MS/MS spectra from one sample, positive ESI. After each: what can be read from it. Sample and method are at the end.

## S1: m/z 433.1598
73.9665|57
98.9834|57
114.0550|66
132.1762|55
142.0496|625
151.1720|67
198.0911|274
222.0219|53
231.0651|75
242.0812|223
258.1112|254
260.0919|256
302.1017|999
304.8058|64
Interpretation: Small ions: 142.0496 C6H8NO3+, 114.0550 C5H8NO2+. No formula scored well. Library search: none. RT = 9.8 min

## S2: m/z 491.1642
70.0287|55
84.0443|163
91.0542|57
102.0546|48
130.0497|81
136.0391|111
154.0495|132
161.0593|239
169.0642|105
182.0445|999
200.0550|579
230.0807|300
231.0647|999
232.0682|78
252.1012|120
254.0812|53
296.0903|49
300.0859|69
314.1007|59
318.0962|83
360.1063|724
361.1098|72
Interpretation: Small ions: 130.0497 C5H8NO3+, 91.0542 C7H7+, 84.0443 C4H6NO+, 70.0287 C3H4NO+. Often a marker: 84.0443 (glutamate or glutamine fragment); isomers are possible. No formula scored well. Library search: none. RT = 9.8 min

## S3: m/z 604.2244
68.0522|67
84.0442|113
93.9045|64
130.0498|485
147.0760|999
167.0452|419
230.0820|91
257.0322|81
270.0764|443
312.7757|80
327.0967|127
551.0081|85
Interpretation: Small ions: 130.0498 C5H8NO3+, 84.0442 C4H6NO+. No formula scored well. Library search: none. RT = 9.4 min

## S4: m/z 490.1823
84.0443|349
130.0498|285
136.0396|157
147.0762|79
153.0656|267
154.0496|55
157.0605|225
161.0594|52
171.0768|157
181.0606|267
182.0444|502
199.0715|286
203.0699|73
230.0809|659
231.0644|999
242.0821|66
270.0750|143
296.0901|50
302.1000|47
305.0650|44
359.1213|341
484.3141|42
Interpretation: Small ions: 130.0498 C5H8NO3+, 84.0443 C4H6NO+. Often a marker: 84.0443 (glutamate or glutamine fragment); isomers are possible. No formula scored well. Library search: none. RT = 9.6 min

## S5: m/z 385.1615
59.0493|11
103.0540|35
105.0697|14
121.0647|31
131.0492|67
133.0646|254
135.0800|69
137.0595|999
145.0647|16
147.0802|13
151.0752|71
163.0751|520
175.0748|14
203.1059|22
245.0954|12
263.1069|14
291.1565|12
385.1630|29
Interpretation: No formula scored well. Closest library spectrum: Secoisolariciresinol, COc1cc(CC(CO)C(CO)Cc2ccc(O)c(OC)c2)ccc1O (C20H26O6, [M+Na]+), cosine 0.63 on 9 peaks; too weak to name it. RT = 9.5 min

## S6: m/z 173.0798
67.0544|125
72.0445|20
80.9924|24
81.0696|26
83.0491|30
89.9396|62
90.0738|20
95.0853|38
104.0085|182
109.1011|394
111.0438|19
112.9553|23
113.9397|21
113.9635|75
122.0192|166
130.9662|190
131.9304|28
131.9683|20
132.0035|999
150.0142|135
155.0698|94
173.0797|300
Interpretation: Small ions: 67.0544 C5H7+. No formula scored well. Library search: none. RT = 9.3 min

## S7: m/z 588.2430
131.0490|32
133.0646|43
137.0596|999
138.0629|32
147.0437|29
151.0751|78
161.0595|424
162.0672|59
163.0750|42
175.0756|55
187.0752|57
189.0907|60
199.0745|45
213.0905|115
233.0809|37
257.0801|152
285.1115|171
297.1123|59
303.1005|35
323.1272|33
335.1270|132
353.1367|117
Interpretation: No formula scored well. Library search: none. RT = 9.7 min

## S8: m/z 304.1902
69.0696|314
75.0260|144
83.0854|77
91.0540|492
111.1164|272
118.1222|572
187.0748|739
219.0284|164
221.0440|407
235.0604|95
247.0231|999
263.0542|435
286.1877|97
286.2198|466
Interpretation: Small ions: 118.1222 C6H16NO+, 111.1164 C8H15+, 91.0540 C7H7+, 83.0854 C6H11+, 69.0696 C5H9+. Often a marker: 91.0540 (benzyl or tropylium); isomers are possible. No formula scored well. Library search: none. RT = 9.8 min

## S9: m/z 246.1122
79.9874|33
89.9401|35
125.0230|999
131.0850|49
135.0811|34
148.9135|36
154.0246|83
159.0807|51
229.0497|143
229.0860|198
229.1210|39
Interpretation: No formula scored well. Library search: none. RT = 9.7 min

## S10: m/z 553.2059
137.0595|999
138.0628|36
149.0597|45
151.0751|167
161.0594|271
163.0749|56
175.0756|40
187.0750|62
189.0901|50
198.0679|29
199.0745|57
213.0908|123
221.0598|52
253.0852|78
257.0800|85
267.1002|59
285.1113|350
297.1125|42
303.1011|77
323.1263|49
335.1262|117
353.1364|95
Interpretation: No formula scored well. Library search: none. RT = 9.7 min

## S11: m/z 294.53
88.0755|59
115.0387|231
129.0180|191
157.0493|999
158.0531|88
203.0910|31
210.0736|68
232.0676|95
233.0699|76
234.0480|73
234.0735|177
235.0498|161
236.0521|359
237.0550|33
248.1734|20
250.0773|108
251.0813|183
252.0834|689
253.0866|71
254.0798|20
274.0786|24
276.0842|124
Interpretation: Small ions: 88.0755 C4H10NO+. No formula scored well. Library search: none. RT = 9.9 min

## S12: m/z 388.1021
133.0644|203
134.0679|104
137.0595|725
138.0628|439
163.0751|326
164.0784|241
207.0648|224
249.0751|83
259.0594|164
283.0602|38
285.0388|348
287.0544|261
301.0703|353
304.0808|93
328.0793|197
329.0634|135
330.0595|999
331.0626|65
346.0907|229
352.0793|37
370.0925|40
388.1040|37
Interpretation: No formula scored well. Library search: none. RT = 9.5 min

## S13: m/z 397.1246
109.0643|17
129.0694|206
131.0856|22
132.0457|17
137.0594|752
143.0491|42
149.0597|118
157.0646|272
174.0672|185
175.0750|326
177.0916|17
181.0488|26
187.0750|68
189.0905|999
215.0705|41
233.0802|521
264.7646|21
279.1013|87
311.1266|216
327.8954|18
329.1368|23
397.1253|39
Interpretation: Small ions: 129.0694 C10H9+. No formula scored well. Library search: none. RT = 9.8 min

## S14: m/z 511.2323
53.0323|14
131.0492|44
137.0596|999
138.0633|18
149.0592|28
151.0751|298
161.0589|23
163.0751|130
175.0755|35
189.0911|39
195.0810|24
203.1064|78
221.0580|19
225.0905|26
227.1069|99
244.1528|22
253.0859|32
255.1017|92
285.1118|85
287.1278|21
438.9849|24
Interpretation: No formula scored well. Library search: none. RT = 9.8 min

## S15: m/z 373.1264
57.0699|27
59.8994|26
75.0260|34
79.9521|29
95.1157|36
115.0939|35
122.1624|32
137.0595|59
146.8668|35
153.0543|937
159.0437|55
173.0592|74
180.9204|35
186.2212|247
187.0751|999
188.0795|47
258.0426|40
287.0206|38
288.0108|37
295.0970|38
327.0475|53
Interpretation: No formula scored well. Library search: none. RT = 9.8 min

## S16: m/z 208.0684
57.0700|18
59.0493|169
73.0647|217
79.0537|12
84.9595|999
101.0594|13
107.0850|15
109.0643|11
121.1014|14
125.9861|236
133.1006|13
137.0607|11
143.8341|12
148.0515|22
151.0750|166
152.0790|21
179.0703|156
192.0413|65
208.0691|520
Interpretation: Best ion formula, uncertain: C11H11O4+. The selected precursor is its M+1 isotope peak. RT = 9.6 min

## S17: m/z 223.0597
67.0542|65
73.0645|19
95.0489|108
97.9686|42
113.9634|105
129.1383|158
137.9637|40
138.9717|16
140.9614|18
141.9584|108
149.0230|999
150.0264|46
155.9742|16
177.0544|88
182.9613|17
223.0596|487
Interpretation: Small ions: 67.0542 C5H7+. No formula scored well. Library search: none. RT = 9.6 min

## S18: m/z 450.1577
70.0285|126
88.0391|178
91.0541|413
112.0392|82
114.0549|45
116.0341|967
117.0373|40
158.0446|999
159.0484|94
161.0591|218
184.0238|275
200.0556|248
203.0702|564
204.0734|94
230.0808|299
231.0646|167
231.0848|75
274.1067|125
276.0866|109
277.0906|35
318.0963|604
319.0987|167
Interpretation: Small ions: 116.0341 C4H6NO3+, 112.0392 C5H6NO2+, 91.0541 C7H7+, 88.0391 C3H6NO2+, 70.0285 C3H4NO+. Often a marker: 91.0541 (benzyl or tropylium); isomers are possible. No formula scored well. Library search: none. RT = 9.8 min

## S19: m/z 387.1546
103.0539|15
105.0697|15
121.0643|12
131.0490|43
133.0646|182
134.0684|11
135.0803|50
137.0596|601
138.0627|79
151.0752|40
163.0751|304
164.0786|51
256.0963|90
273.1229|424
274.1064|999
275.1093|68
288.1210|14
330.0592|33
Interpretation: No formula scored well. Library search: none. RT = 9.6 min

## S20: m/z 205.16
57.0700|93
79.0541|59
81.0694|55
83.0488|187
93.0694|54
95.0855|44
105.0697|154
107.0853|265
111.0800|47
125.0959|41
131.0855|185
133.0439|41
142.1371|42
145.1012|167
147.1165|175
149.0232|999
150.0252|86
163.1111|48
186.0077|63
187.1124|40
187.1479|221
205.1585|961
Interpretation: Small ions: 147.1165 C11H15+, 145.1012 C11H13+, 131.0855 C10H11+, 107.0853 C8H11+, 105.0697 C8H9+, 93.0694 C7H9+, 81.0694 C6H9+, 79.0541 C6H7+, 57.0700 C4H9+. No formula scored well. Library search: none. RT = 9.9 min

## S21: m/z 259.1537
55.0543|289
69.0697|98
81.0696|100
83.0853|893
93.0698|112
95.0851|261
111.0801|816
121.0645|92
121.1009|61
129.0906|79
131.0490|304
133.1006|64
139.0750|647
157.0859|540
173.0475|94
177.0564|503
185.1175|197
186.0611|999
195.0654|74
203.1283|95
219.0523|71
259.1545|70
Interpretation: Small ions: 121.1009 C9H13+, 95.0851 C7H11+, 93.0698 C7H9+, 83.0853 C6H11+, 81.0696 C6H9+, 69.0697 C5H9+, 55.0543 C4H7+. No formula scored well. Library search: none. RT = 9.6 min

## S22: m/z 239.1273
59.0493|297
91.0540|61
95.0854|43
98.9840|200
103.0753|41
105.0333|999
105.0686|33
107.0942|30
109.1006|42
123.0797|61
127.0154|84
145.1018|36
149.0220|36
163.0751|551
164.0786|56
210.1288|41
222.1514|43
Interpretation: Small ions: 91.0540 C7H7+, 59.0493 C3H7O+. No formula scored well. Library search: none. RT = 9.6 min

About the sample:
Listed for the study as a whole: Bacteria, Fungi
Acquired on: Q Exactive Plus
Study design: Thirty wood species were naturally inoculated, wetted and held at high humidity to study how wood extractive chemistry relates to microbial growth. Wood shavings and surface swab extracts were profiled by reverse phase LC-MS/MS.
Run details: method: reverse phase LC-MS/MS, Q Exactive Plus; material: surface swab extract (ethanol) of wetted wood coupon; extract: ethanol swab extract
Data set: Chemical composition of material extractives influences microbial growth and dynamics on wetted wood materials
